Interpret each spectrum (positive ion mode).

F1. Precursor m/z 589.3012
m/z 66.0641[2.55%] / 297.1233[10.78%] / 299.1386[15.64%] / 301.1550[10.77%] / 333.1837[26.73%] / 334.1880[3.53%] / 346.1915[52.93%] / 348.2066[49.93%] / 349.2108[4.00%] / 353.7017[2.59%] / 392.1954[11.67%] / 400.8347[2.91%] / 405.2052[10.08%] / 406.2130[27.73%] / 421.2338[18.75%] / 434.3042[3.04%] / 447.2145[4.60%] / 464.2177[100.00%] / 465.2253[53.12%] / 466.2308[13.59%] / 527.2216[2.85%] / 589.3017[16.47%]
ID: Likely formula C33H40N4O6 ([M+H]+, ion C33H41N4O6+). Estimated probability 0.83. Eluted at 4.3 min.
Peaks:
589.3017: C33H41N4O6+ (precursor)
464.2177: C26H30N3O5+ (C7H11NO lost)
421.2338: C22H33N2O6+ (C11H8N2 lost)
406.2130: C24H28N3O3+ (C9H13NO3 lost)
405.2052: C26H29O4+ (C7H12N4O2 lost)
392.1954: C23H26N3O3+ (C10H15NO3 lost)
348.2066: C22H26N3O+
346.1915: C22H24N3O+
301.1550: C17H21N2O3+
299.1386: C17H19N2O3+
297.1233: C17H17N2O3+
Possible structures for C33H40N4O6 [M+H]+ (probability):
CC=C1C(=CC2=NC(=Cc3[nH]c(CC4NC(=O)C(CC)=C4C)c(C)c3CCC(=O)O)C(CCC(=O)O)=C2C)NC(=O)C1C (in silico): 10%
not listed: 90%

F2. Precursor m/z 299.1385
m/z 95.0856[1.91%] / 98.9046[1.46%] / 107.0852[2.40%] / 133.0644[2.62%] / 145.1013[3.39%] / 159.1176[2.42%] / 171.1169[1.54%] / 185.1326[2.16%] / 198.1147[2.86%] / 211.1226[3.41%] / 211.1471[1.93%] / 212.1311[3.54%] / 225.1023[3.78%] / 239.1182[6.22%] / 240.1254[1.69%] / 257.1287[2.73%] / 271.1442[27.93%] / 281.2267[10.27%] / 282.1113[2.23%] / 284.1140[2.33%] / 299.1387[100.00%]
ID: Ion formula probably C17H19N2O3+. A better scan would help confirm this. Estimated probability 0.76. Eluted at 4.3 min.
Peaks:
299.1387: C17H19N2O3+ (precursor)
271.1442: C16H19N2O2+ (CO lost)
257.1287: C15H17N2O2+ (C2H2O lost)
239.1182: C15H15N2O+ (C2H4O2 lost)
225.1023: C14H13N2O+ (C3H6O2 lost)
212.1311: C14H16N2+•
211.1226: C14H15N2+ (C3H4O3 lost)
198.1147: C13H14N2+•
185.1326: C14H17+ (C3H2N2O3 lost)
171.1169: C13H15+ (C4H4N2O3 lost)
159.1176: C12H15+ (C5H4N2O3 lost)
145.1013: C11H13+ (C6H6N2O3 lost)
133.0644: C9H9O+ (C8H10N2O2 lost)
107.0852: C8H11+ (C9H8N2O3 lost)
95.0856: C7H11+

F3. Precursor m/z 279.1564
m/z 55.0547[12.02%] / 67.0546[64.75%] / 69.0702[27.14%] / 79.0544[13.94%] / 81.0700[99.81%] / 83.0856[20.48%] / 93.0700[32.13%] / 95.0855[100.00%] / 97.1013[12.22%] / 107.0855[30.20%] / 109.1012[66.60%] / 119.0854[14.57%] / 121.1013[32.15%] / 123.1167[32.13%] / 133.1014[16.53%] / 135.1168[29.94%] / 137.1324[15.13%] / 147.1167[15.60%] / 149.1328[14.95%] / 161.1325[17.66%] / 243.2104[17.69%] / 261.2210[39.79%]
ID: Ion formula probably C14H24NaO4+. Estimated probability 0.59. Eluted at 4.3 min.
Peaks:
161.1325: C12H17+ (C2H7NaO4 lost)
149.1328: C11H17+ (C3H7NaO4 lost)
147.1167: C11H15+ (C3H9NaO4 lost)
137.1324: C10H17+ (C4H7NaO4 lost)
135.1168: C10H15+ (C4H9NaO4 lost)
133.1014: C10H13+ (C4H11NaO4 lost)
123.1167: C9H15+ (C5H9NaO4 lost)
121.1013: C9H13+ (C5H11NaO4 lost)
119.0854: C9H11+ (C5H13NaO4 lost)
109.1012: C8H13+ (C6H11NaO4 lost)
107.0855: C8H11+ (C6H13NaO4 lost)
97.1013: C7H13+ (C7H11NaO4 lost)
95.0855: C7H11+ (C7H13NaO4 lost)
93.0700: C7H9+ (C7H15NaO4 lost)
83.0856: C6H11+ (C8H13NaO4 lost)
81.0700: C6H9+ (C8H15NaO4 lost)
79.0544: C6H7+
69.0702: C5H9+
67.0546: C5H7+
55.0547: C4H7+

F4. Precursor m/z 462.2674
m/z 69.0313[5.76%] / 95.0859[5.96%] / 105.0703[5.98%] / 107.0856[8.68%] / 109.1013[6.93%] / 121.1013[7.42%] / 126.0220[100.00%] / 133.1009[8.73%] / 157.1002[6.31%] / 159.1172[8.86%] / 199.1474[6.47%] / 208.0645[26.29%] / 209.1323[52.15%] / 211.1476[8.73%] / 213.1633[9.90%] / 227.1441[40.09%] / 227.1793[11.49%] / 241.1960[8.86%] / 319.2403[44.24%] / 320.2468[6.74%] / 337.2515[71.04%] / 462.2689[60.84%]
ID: Ion formula probably C26H40NO4S+. Estimated probability 0.64. Eluted at 4.4 min.
Peaks:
462.2689: C26H40NO4S+ (precursor)
337.2515: C24H33O+ (C2H7NO3S lost)
241.1960: C18H25+
227.1793: C17H23+
227.1441: C16H19O+
213.1633: C16H21+
211.1476: C16H19+
209.1323: C16H17+
208.0645: C7H14NO4S+
199.1474: C15H19+
159.1172: C12H15+
133.1009: C10H13+
126.0220: C2H8NO3S+
121.1013: C9H13+
109.1013: C8H13+
107.0856: C8H11+
105.0703: C8H9+
95.0859: C7H11+

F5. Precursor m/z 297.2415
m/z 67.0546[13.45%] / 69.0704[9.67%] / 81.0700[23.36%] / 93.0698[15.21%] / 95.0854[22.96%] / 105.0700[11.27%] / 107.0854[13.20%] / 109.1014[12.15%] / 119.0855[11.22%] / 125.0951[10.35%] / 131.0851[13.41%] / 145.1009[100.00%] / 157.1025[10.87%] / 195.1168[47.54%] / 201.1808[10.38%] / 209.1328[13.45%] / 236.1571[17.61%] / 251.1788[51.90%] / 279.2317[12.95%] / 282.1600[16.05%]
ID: Ion formula probably C18H33O3+. A better scan would help confirm this. Estimated probability 0.88. Eluted at 4.4 min.
Peaks:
279.2317: C18H31O2+ (H2O lost)
145.1009: C11H13+ (C7H20O3 lost)
131.0851: C10H11+ (C8H22O3 lost)
119.0855: C9H11+ (C9H22O3 lost)
109.1014: C8H13+ (C10H20O3 lost)
107.0854: C8H11+ (C10H22O3 lost)
105.0700: C8H9+ (C10H24O3 lost)
95.0854: C7H11+
93.0698: C7H9+
81.0700: C6H9+
69.0704: C5H9+
67.0546: C5H7+

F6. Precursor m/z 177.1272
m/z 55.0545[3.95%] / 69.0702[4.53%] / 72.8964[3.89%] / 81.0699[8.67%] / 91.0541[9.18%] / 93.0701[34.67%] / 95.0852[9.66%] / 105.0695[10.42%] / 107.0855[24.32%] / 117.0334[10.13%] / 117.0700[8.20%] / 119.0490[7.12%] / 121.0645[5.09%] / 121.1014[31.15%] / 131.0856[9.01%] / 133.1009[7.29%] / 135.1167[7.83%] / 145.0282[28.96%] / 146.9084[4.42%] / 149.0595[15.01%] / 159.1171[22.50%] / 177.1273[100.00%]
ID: The ion is C12H17O+. A better scan would help confirm this. Estimated probability 0.98. Eluted at 4.4 min.
Peaks:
177.1273: C12H17O+ (precursor)
159.1171: C12H15+ (H2O lost)
135.1167: C10H15+ (C2H2O lost)
133.1009: C10H13+ (C2H4O lost)
131.0856: C10H11+ (C2H6O lost)
121.1014: C9H13+ (C3H4O lost)
121.0645: C8H9O+ (C4H8 lost)
119.0490: C8H7O+ (C4H10 lost)
117.0700: C9H9+ (C3H8O lost)
107.0855: C8H11+ (C4H6O lost)
105.0695: C8H9+ (C4H8O lost)
95.0852: C7H11+ (C5H6O lost)
93.0701: C7H9+ (C5H8O lost)
91.0541: C7H7+ (C5H10O lost)
81.0699: C6H9+ (C6H8O lost)
69.0702: C5H9+ (C7H8O lost)
55.0545: C4H7+ (C8H10O lost)

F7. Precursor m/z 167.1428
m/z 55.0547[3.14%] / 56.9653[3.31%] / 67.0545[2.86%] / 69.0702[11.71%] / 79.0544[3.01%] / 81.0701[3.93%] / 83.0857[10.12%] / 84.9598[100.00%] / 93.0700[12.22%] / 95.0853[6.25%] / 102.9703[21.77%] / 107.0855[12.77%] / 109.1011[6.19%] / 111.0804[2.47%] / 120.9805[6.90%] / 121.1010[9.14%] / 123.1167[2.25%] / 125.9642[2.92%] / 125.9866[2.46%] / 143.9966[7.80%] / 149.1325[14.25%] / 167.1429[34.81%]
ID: The ion is C11H19O+. Much of the strong signal is not assigned to this ion. Eluted at 4.4 min.

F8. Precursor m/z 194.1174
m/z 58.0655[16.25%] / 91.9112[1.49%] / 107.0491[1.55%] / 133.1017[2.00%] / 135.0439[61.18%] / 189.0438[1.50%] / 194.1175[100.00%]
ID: [M]+ of C11H16NO2; best candidate, uncertain: (4-carboxyphenyl)methyl-trimethylazanium, C[N+](C)(C)Cc1ccc(C(=O)O)cc1. Estimated probability 0.57. Eluted at 4.4 min.
Peaks:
194.1175: C11H16NO2+ (precursor)
135.0439: C8H7O2+ (C3H9N lost)
58.0655: C3H8N+ (C8H8O2 lost)
Possible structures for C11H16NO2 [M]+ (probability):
(4-carboxyphenyl)methyl-trimethylazanium, C[N+](C)(C)Cc1ccc(C(=O)O)cc1: 57%
(3-carboxyphenyl)methyl-trimethylazanium, C[N+](C)(C)Cc1cccc(C(=O)O)c1: 6%
not listed: 37%

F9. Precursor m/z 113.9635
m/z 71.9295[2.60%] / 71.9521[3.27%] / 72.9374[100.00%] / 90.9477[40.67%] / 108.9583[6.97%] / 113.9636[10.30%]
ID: Probably not a sample metabolite as such: iron adduct ion, FeC2H4NO+. Estimated probability 0.97. Eluted at 4.5 min.

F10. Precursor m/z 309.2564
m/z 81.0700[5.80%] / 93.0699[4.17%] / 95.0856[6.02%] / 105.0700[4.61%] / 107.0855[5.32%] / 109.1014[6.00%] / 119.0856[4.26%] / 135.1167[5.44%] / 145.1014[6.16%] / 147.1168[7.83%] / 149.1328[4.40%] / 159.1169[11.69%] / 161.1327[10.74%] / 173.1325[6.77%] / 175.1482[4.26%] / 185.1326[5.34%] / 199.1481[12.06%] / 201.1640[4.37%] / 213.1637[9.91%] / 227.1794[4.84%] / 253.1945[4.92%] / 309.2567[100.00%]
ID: Ion formula probably C23H33+. This ion alone may not settle the call. Estimated probability 0.86. Eluted at 4.5 min.
Peaks:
309.2567: C23H33+ (precursor)
253.1945: C19H25+ (C4H8 lost)
227.1794: C17H23+ (C6H10 lost)
213.1637: C16H21+ (C7H12 lost)
201.1640: C15H21+ (C8H12 lost)
199.1481: C15H19+ (C8H14 lost)
185.1326: C14H17+ (C9H16 lost)
175.1482: C13H19+ (C10H14 lost)
173.1325: C13H17+ (C10H16 lost)
161.1327: C12H17+ (C11H16 lost)
159.1169: C12H15+ (C11H18 lost)
149.1328: C11H17+ (C12H16 lost)
147.1168: C11H15+ (C12H18 lost)
145.1014: C11H13+ (C12H20 lost)
135.1167: C10H15+ (C13H18 lost)
119.0856: C9H11+ (C14H22 lost)
109.1014: C8H13+
107.0855: C8H11+
105.0700: C8H9+
95.0856: C7H11+
93.0699: C7H9+
81.0700: C6H9+

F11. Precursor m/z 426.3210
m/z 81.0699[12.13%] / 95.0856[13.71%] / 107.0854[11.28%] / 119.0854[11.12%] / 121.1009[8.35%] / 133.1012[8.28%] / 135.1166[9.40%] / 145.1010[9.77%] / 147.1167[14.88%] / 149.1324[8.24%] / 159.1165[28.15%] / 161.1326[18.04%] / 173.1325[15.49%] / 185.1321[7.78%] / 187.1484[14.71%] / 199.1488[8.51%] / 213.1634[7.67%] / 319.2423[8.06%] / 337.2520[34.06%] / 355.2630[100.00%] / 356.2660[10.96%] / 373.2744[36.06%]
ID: [M+NH4]+ of C24H40O5, probably Muricholic acid, CC(CCC(=O)O)C1CCC2C3C(O)C(O)C4CC(O)CCC4(C)C3CCC12C. Estimated probability 0.73. Eluted at 4.5 min.
Peaks:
373.2744: C24H37O3+ (2 H2O + NH3 lost)
355.2630: C24H35O2+ (H9NO3 lost)
337.2520: C24H33O+ (H11NO4 lost)
213.1634: C16H21+
199.1488: C15H19+
187.1484: C14H19+
185.1321: C14H17+
173.1325: C13H17+
161.1326: C12H17+
159.1165: C12H15+
149.1324: C11H17+
147.1167: C11H15+
145.1010: C11H13+
135.1166: C10H15+
133.1012: C10H13+
121.1009: C9H13+
119.0854: C9H11+
107.0854: C8H11+
95.0856: C7H11+
81.0699: C6H9+
Possible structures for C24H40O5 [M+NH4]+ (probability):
Muricholic acid, CC(CCC(=O)O)C1CCC2C3C(O)C(O)C4CC(O)CCC4(C)C3CCC12C: 73%
CC(CCC(=O)O)C1CCC2C3C(O)CC4CC(O)CCC4(C)C3C(O)CC12C: 5%
not listed: 22%

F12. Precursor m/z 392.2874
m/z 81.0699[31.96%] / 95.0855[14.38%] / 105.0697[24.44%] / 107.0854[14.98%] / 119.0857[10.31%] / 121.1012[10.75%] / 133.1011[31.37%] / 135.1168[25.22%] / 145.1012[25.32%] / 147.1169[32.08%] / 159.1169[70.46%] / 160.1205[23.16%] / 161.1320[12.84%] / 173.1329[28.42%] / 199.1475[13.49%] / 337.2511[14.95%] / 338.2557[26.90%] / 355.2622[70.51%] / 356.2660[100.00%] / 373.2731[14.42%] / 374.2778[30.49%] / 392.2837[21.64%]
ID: Likely formula C24H38O4 ([M+H]+, ion C24H39O4+). The selected precursor is its M+1 isotope peak. Estimated probability 0.76. Eluted at 4.7 min.

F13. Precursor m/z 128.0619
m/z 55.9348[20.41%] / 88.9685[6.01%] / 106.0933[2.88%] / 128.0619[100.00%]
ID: Reads as inorganic or metal-containing ion. A better scan would help confirm this. Estimated probability 0.78. Eluted at 4.7 min.

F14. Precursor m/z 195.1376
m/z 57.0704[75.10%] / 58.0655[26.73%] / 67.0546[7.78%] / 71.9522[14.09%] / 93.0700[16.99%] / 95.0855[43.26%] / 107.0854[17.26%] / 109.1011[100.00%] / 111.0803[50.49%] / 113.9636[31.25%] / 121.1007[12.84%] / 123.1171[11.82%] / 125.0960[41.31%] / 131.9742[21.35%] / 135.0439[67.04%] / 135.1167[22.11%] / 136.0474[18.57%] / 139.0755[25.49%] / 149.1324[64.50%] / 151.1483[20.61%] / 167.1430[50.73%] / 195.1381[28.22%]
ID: Likely formula C12H18O2 ([M+H]+, ion C12H19O2+). Estimated probability 0.72. Eluted at 4.8 min.
Peaks:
195.1381: C12H19O2+ (precursor)
167.1430: C11H19O+ (CO lost)
151.1483: C11H19+ (CO2 lost)
149.1324: C11H17+ (CH2O2 lost)
139.0755: C8H11O2+ (C4H8 lost)
135.1167: C10H15+ (C2H4O2 lost)
125.0960: C8H13O+ (C4H6O lost)
123.1171: C9H15+ (C3H4O2 lost)
121.1007: C9H13+ (C3H6O2 lost)
111.0803: C7H11O+ (C5H8O lost)
109.1011: C8H13+ (C4H6O2 lost)
107.0854: C8H11+ (C4H8O2 lost)
95.0855: C7H11+ (C5H8O2 lost)
93.0700: C7H9+ (C5H10O2 lost)
67.0546: C5H7+ (C7H12O2 lost)
57.0704: C4H9+ (C8H10O2 lost)

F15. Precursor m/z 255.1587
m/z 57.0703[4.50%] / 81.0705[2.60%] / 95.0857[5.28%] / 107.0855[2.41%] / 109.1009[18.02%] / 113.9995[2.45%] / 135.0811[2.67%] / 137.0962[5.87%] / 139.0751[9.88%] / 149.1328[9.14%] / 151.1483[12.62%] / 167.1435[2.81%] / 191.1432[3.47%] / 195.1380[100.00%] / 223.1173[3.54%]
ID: Likely formula C14H22O4 ([M+H]+, ion C14H23O4+). Estimated probability 0.89. Eluted at 4.8 min.
Peaks:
195.1380: C12H19O2+ (C2H4O2 lost)
151.1483: C11H19+ (C3H4O4 lost)
149.1328: C11H17+ (C3H6O4 lost)
139.0751: C8H11O2+ (C6H12O2 lost)
137.0962: C9H13O+ (C5H10O3 lost)
109.1009: C8H13+ (C6H10O4 lost)
95.0857: C7H11+ (C7H12O4 lost)
57.0703: C4H9+ (C10H14O4 lost)

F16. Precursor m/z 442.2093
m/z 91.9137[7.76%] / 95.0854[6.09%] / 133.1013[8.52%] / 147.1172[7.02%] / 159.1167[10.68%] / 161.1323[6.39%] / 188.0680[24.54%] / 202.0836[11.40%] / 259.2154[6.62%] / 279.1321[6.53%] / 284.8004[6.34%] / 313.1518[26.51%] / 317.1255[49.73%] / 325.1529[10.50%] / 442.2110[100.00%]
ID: Ion formula probably C25H29N3NaO3+. Estimated probability 0.61. Eluted at 4.8 min.
Peaks:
442.2110: C25H29N3NaO3+ (precursor)
325.1529: C17H22N2NaO3+ (C8H7N lost)
317.1255: C18H18N2NaO2+ (C7H11NO lost)
313.1518: C16H22N2NaO3+ (C9H7N lost)
202.0836: C10H13NNaO2+
188.0680: C9H11NNaO2+
161.1323: C12H17+
159.1167: C12H15+
147.1172: C11H15+
133.1013: C10H13+
95.0854: C7H11+

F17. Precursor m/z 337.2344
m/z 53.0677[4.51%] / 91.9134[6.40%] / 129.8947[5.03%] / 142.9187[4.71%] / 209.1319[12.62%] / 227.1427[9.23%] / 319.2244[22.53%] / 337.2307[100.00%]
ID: Mass differences fit H2O to 319.2244. No formula scored well. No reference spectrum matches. Eluted at 4.9 min.

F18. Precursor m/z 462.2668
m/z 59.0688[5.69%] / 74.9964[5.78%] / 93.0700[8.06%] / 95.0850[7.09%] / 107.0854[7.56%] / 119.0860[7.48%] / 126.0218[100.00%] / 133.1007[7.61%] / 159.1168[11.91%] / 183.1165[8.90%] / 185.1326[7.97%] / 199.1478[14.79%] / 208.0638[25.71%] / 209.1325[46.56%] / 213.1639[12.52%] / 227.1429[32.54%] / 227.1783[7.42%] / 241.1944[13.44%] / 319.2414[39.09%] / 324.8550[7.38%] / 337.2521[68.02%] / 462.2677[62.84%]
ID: Ion formula probably C26H40NO4S+. Estimated probability 0.64. Eluted at 4.9 min.
Peaks:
462.2677: C26H40NO4S+ (precursor)
337.2521: C24H33O+ (C2H7NO3S lost)
319.2414: C24H31+ (C2H9NO4S lost)
241.1944: C18H25+
227.1429: C16H19O+
213.1639: C16H21+
209.1325: C16H17+
208.0638: C7H14NO4S+
199.1478: C15H19+
185.1326: C14H17+
183.1165: C14H15+
159.1168: C12H15+
133.1007: C10H13+
126.0218: C2H8NO3S+
119.0860: C9H11+
107.0854: C8H11+
95.0850: C7H11+
93.0700: C7H9+

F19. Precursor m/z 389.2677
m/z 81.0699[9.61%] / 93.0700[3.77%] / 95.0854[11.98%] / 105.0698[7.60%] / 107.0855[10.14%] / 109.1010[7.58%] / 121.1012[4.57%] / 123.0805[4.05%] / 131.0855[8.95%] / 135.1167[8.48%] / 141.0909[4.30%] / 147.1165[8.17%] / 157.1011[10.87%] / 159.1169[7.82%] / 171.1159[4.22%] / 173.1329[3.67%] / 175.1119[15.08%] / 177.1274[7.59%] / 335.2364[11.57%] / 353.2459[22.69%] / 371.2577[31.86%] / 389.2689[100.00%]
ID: The ion is C24H37O4+. Estimated probability 1.00. Eluted at 4.9 min.
Peaks:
389.2689: C24H37O4+ (precursor)
371.2577: C24H35O3+ (H2O lost)
335.2364: C24H31O+ (3 H2O lost)
177.1274: C12H17O+
175.1119: C12H15O+
173.1329: C13H17+
171.1159: C13H15+
159.1169: C12H15+
157.1011: C12H13+
147.1165: C11H15+
141.0909: C8H13O2+
135.1167: C10H15+
131.0855: C10H11+
123.0805: C8H11O+
121.1012: C9H13+
109.1010: C8H13+
107.0855: C8H11+
105.0698: C8H9+
95.0854: C7H11+
93.0700: C7H9+
81.0699: C6H9+
Possible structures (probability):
CC(CCC(=O)O)C1CCC2C3C(=O)C(O)C4CC(O)CCC4(C)C3CCC12C as [M+H-H2O]+: 30%
9(11),(5beta)-Cholenic acid-3alpha-ol-12-one, CC(CCC(=O)O)C1CCC2C3CCC4CC(O)CCC4(C)C3=CC(=O)C12C as [M+H]+: 7%
3beta-Hydroxy-11-oxo-5beta-chol-8-en-24-oic Acid, CC(CCC(=O)O)C1CCC2C3=C(C(=O)CC21C)C1(C)CCC(O)CC1CC3 as [M+H]+: 5%
3,6-Diketocholanic acid, CC(CCC(=O)O)C1CCC2C3CC(=O)C4CC(=O)CCC4(C)C3CCC12C as [M+H]+: 4%
not listed: 54%

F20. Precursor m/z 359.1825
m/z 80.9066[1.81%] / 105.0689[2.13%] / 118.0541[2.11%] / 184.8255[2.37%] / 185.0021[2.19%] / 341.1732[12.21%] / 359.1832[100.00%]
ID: Ion formula probably C19H28NaO5+. Estimated probability 0.72. Eluted at 4.9 min.
Peaks:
359.1832: C19H28NaO5+ (precursor)
341.1732: C19H26NaO4+ (H2O lost)

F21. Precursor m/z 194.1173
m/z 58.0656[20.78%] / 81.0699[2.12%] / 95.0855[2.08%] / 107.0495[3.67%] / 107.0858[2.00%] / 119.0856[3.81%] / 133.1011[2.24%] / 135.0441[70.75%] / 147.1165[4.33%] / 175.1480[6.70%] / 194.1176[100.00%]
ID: [M]+ of C11H16NO2; best candidate, uncertain: (4-carboxyphenyl)methyl-trimethylazanium, C[N+](C)(C)Cc1ccc(C(=O)O)cc1. Estimated probability 0.56. Eluted at 5.0 min.
Peaks:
194.1176: C11H16NO2+ (precursor)
135.0441: C8H7O2+ (C3H9N lost)
119.0856: C9H11+ (C2H5NO2 lost)
107.0495: C7H7O+ (C4H9NO lost)
58.0656: C3H8N+ (C8H8O2 lost)
Possible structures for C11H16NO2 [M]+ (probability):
(4-carboxyphenyl)methyl-trimethylazanium, C[N+](C)(C)Cc1ccc(C(=O)O)cc1: 56%
(3-carboxyphenyl)methyl-trimethylazanium, C[N+](C)(C)Cc1cccc(C(=O)O)c1: 6%
not listed: 38%

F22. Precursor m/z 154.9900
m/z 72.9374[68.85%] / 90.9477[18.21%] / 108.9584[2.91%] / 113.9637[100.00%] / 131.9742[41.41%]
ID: Reads as inorganic or metal-containing ion. Estimated probability 0.80. Eluted at 5.0 min.

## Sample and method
Organism: Mus musculus
Mass spectrometer: Q Exactive
Preparation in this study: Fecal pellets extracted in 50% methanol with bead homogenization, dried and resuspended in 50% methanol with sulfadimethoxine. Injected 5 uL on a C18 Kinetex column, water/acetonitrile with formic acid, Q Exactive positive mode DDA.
Time: day -1
Strain: C57BL/6N
Latitude and longitude as deposited: 40.10 N, 107.25 W
Material: feces
Treatment: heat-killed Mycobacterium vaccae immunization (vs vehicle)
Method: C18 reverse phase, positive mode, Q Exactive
Setting: normal light:dark cycle
Social defeat: SD
Data set: ONR Primary - Stool
